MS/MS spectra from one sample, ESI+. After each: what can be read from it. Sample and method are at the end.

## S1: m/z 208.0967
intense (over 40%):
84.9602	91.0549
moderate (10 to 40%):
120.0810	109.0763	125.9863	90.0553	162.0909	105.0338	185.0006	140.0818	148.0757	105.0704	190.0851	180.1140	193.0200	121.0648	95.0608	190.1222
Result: Likely formula C11H13NO3 ([M+H]+, ion C11H14NO3+). Observed at 5.6 min.

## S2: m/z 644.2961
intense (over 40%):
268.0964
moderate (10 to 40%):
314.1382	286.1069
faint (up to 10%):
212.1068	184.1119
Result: [2M+NH4]+ of C18H19NO4, probably Coumarin 314, CCOC(=O)c1cc2cc3c4c(c2oc1=O)CCCN4CCC3. Likely class: Coumarins and derivatives. Another ion of the same compound would help confirm this. Confidence 0.84. Observed at 5.6 min.
Fragment ions: 212.1068 C14H14NO+ | 268.0964 C16H14NO3+ from *C(=O)c1cc2cc3c4c(c2oc1=O)CCCN4CCC3 | 286.1069 C16H16NO4+ from *OC(=O)c1cc2cc3c4c(c2oc1=O)CCCN4CCC3 | 314.1382 C18H20NO4+

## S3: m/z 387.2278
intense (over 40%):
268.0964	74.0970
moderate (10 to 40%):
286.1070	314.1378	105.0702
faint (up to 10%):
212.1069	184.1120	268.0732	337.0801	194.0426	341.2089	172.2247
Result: Likely formula C22H30N2O4 ([M+H]+, ion C22H31N2O4+). Confidence 0.87. Observed at 5.6 min.
Fragment ions: 74.0970 C4H12N+ | 105.0702 C8H9+ | 212.1069 C14H14NO+ | 286.1070 C16H16NO4+ | 314.1378 C18H20NO4+ (loss of C4H11N)

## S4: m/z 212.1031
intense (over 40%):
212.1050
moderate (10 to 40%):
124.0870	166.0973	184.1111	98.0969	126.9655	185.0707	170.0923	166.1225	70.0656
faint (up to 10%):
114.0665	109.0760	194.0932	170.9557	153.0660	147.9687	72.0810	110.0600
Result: Precursor loses H2O to 194.0932, C2H2O to 170.0923, CH2O2 to 166.0973. Fragments with one fitting formula: 170.0923 C7H12N3O2+, 166.0973 C8H12N3O+, 124.0870 C6H10N3+, 114.0665 C4H8N3O+, 109.0760 C6H9N2+, 98.0969 C6H12N+, 72.0810 C4H10N+, 70.0656 C4H8N+. Observed at 5.7 min.

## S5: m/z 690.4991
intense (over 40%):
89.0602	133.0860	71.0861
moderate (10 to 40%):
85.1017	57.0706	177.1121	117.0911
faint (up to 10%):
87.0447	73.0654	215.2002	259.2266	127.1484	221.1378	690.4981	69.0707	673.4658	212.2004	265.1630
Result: [M+NH4]+ of C33H68O13; best candidate, uncertain: CCCCCCCCCOCCOCCOCCOCCOCCOCCOCCOCCOCCOCCOCCOCCO. Likely class: Organooxygen compounds. Confidence 0.53. Observed at 6.1 min.
Candidates for C33H68O13 [M+NH4]+, with the chance of each: CCCCCCCCCOCCOCCOCCOCCOCCOCCOCCOCCOCCOCCOCCOCCO (53%) | not listed (47%)
Fragment ions: 57.0706 C4H9+ | 69.0707 C5H9+ | 71.0861 C5H11+ | 73.0654 C4H9O+ | 85.1017 C6H13+ | 87.0447 C4H7O2+ | 89.0602 C4H9O2+ | 117.0911 C6H13O2+ | 127.1484 C9H19+ | 133.0860 C6H13O3+ | 177.1121 C8H17O4+ | 215.2002 C13H27O2+ | 221.1378 C10H21O5+ | 259.2266 C15H31O3+ | 690.4981 precursor

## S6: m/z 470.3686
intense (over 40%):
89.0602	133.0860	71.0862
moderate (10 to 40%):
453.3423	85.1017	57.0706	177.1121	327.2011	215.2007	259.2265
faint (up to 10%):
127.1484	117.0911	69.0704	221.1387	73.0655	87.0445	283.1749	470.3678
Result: [M+NH4]+ of C23H48O8; a weak lead is CCCCCCCCCOCCOCCOCCOCCOCCOCCOCCO or something close to it. Likely class: Organooxygen compounds. Confidence 0.52. Observed at 6.0 min.
Candidates for C23H48O8 [M+NH4]+, with the chance of each: CCCCCCCCCOCCOCCOCCOCCOCCOCCOCCO (41%) | CCC(C)CCCCCOCCOCCOCCOCCOCCOCCOCCO (in silico) (3%) | CC(C)CCCCCCOCCOCCOCCOCCOCCOCCOCCO (in silico) (3%) | not listed (53%)
Fragment ions: 57.0706 C4H9+ | 69.0704 C5H9+ | 71.0862 C5H11+ | 73.0655 C4H9O+ | 85.1017 C6H13+ | 87.0445 C4H7O2+ | 89.0602 C4H9O2+ | 117.0911 C6H13O2+ | 127.1484 C9H19+ | 133.0860 C6H13O3+ | 177.1121 C8H17O4+ | 215.2007 C13H27O2+ | 221.1387 C10H21O5+ | 283.1749 C12H27O7+ | 327.2011 C14H31O8+ | 453.3423 C23H49O8+ (loss of NH3) | 470.3678 precursor

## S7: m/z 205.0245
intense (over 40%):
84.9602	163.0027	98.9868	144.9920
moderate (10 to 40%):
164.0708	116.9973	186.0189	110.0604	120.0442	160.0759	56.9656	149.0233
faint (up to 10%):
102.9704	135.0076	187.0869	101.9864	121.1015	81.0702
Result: Likely calcium adduct ion: CaC3H9N4O4+. Confidence 0.78. Observed at 5.9 min.

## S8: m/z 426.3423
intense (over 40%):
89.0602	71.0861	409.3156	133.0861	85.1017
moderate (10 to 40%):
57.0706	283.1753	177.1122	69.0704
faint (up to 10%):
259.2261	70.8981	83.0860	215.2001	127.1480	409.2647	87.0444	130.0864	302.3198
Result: [M+NH4]+ of C21H44O7; best candidate, uncertain: CCCCCCCCCOCCOCCOCCOCCOCCOCCO. Likely class: Organooxygen compounds. Confidence 0.62. Observed at 5.9 min.
Candidates for C21H44O7 [M+NH4]+, with the chance of each: CCCCCCCCCOCCOCCOCCOCCOCCOCCO (62%) | not listed (38%)
Fragment ions: 57.0706 C4H9+ | 69.0704 C5H9+ | 71.0861 C5H11+ | 83.0860 C6H11+ | 85.1017 C6H13+ | 87.0444 C4H7O2+ | 89.0602 C4H9O2+ | 127.1480 C9H19+ | 133.0861 C6H13O3+ | 177.1122 C8H17O4+ | 215.2001 C13H27O2+ | 283.1753 C12H27O7+ | 409.3156 C21H45O7+ (loss of NH3)

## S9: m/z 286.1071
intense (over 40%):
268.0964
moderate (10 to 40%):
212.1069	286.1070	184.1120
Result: [M+H]+ of C16H15NO4, probably Coumarin 343, O=C(O)c1cc2cc3c4c(c2oc1=O)CCCN4CCC3. Likely class: Coumarins and derivatives. Confidence 0.81. Observed at 5.6 min.
Candidates for C16H15NO4 [M+H]+, with the chance of each: Coumarin 343, O=C(O)c1cc2cc3c4c(c2oc1=O)CCCN4CCC3 (81%) | not listed (19%)
Fragment ions: 184.1120 C13H14N+ | 212.1069 C14H14NO+ (loss of C2H2O3) | 268.0964 C16H14NO3+ (loss of H2O) | 286.1070 precursor

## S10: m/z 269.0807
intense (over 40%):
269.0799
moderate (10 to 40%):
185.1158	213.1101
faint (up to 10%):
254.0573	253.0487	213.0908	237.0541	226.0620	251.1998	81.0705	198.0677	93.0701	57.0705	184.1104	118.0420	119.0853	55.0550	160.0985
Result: Likely formula C16H12O4 ([M+H]+, ion C16H13O4+). Observed at 5.9 min.

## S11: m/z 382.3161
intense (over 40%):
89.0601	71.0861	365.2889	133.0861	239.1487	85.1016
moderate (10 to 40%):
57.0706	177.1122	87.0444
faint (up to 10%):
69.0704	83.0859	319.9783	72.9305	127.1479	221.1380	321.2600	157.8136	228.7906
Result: [M+NH4]+ of C19H40O6; a weak lead is 3,6,9,12,15-Pentaoxatetracosan-1-ol, CCCCCCCCCOCCOCCOCCOCCOCCO or something close to it. Likely class: Organooxygen compounds. Confidence 0.50. Observed at 5.9 min.
Candidates for C19H40O6 [M+NH4]+, with the chance of each: 3,6,9,12,15-Pentaoxatetracosan-1-ol, CCCCCCCCCOCCOCCOCCOCCOCCO (31%) | CC(C)CCCCCCOCCOCCOCCOCCOCCO (6%) | CCC(C)CCCCCOCCOCCOCCOCCOCCO (5%) | not listed (58%)
Fragment ions: 57.0706 C4H9+ | 69.0704 C5H9+ | 71.0861 C5H11+ | 83.0859 C6H11+ | 85.1016 C6H13+ | 87.0444 C4H7O2+ | 89.0601 C4H9O2+ | 127.1479 C9H19+ | 133.0861 C6H13O3+ | 177.1122 C8H17O4+ | 239.1487 C10H23O6+ | 365.2889 C19H41O6+ (loss of NH3)

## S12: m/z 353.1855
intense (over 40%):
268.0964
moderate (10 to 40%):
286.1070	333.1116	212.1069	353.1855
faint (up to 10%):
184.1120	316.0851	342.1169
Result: [M+H]+ of C21H24N2O3, probably O=C(c1cc2cc3c4c(c2oc1=O)CCCN4CCC3)N1CCCCC1. Likely class: Coumarins and derivatives. Confidence 0.74. Observed at 5.6 min.
Candidates for C21H24N2O3 [M+H]+, with the chance of each: O=C(c1cc2cc3c4c(c2oc1=O)CCCN4CCC3)N1CCCCC1 (74%) | not listed (26%)
Fragment ions: 184.1120 C13H14N+ | 212.1069 C14H14NO+ | 268.0964 C16H14NO3+ from *C(=O)c1cc2cc3c4c(c2oc1=O)CCCN4CCC3 | 353.1855 precursor

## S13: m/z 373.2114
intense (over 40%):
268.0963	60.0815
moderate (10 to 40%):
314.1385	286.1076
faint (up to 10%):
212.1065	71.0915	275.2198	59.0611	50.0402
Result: Tentative formulas, best first: C21H29N2O4+ (score 0.41, explains 59%). Precursor loses C3H9N to 314.1385. Fragments with one fitting formula: 60.0815 C3H10N+. Observed at 5.6 min.

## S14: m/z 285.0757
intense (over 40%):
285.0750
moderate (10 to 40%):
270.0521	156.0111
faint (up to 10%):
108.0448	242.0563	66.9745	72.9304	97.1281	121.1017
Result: Likely formula C16H12O5 ([M+H]+, ion C16H13O5+). Observed at 5.9 min.

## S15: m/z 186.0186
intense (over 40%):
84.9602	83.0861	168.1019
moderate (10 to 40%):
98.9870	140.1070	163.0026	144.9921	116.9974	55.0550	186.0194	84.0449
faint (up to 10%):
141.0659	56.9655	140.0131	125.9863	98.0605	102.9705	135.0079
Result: No annotation. Observed at 6.1 min.

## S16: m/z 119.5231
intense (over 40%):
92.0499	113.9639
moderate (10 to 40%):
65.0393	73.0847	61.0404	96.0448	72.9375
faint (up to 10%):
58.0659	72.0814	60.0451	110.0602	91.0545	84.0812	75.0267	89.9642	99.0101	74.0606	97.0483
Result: No annotation. Observed at 5.8 min.

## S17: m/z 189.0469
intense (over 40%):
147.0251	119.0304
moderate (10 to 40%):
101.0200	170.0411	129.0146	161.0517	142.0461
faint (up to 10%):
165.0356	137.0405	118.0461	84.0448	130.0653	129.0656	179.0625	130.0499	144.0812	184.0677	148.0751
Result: Precursor loses CO to 161.0517. Fragments with one fitting formula: 130.0653 C9H8N+, 130.0499 C5H8NO3+. Observed at 6.0 min.

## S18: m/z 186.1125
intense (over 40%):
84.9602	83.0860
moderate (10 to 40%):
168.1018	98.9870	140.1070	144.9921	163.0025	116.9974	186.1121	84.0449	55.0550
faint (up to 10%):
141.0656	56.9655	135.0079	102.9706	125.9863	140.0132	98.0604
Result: Likely formula C9H15NO3 ([M+H]+, ion C9H16NO3+). Observed at 5.8 min.

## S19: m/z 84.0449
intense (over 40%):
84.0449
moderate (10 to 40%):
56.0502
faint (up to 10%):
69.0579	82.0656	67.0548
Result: Likely formula C4H5NO ([M+H]+, ion C4H6NO+). Confidence 0.80. Observed at 5.7 min.
Fragment ions: 56.0502 C3H6N+ (loss of CO) | 84.0449 precursor

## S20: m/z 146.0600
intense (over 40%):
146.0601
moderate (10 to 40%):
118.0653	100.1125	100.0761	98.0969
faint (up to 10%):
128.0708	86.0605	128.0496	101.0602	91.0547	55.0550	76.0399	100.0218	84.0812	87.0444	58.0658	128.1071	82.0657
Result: The ion is C9H8NO+. Observed at 5.8 min.

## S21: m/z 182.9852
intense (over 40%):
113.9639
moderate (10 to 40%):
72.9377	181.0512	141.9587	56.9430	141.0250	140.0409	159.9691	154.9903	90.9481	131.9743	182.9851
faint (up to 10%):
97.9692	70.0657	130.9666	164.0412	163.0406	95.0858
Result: Likely iron adduct ion: FeC5H7N2O2+. Confidence 0.91. Observed at 5.7 min.

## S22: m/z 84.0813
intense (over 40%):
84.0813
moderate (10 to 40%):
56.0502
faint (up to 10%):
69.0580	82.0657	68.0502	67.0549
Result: Likely formula C5H9N ([M+H]+, ion C5H10N+). Confidence 0.73. Observed at 5.7 min.
Candidates for C5H9N [M+H]+, with the chance of each: Pentanenitrile, CCCCC#N (13%) | N-ethylcyclopropen-1-amine, CCNC1=CC1 (4%) | not listed (83%)
Fragment ions: 56.0502 C3H6N+ (loss of C2H4) | 84.0813 precursor

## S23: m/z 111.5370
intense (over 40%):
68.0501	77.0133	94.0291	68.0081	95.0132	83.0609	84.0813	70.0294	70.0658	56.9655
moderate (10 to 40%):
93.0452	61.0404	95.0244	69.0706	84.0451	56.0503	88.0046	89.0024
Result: No annotation. Observed at 5.7 min.

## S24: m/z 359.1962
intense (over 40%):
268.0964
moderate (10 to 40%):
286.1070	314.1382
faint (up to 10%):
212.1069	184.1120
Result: Ion formula probably C20H27N2O4+. Much of the strong signal is not assigned to this ion. Observed at 5.6 min.

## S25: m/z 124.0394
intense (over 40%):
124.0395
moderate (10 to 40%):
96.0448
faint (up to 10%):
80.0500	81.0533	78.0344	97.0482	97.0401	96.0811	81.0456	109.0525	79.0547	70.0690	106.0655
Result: [M+H]+ of C6H5NO2, probably nicotinic acid, O=C(O)c1cccnc1. Likely class: Pyridines and derivatives. Confidence 0.87. Observed at 5.9 min.
Candidates for C6H5NO2 [M+H]+, with the chance of each: nicotinic acid, O=C(O)c1cccnc1 (87%) | not listed (13%)
Fragment ions: 78.0344 C5H4N+ (loss of CH2O2) | 80.0500 C5H6N+ (loss of CO2) | 96.0448 C5H6NO+ (loss of CO) | 124.0395 precursor

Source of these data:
Instrument: Q Exactive Plus
Preparation in this study: Compound spotted (50 uL, 10 uM), swabbed, extracted immediately in 50% ethanol; LC-MS on Q Exactive Plus, positive mode.
Method: positive mode, Q Exactive Plus
Run type: standard
Material: carnitine standard
Data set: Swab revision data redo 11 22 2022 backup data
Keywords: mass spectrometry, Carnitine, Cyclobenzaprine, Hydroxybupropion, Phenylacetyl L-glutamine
